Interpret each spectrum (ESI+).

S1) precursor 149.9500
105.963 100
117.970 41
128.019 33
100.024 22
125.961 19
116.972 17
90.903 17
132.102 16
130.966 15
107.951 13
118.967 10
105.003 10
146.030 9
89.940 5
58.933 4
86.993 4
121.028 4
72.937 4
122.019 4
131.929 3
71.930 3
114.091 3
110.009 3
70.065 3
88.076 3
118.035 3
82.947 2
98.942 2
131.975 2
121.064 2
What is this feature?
Reads as inorganic or metal-containing ion. tR 14 s.

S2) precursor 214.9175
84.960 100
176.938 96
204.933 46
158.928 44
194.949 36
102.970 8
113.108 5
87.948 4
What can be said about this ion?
Reads as inorganic or metal-containing ion. tR 14 s.

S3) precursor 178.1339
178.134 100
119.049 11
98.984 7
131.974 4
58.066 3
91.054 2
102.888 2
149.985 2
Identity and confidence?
No confident formula. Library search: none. tR 4 s.

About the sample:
Acquired on: Q Exactive
Run type: blank
Method: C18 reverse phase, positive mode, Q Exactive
Title: ONR Primary - Stool
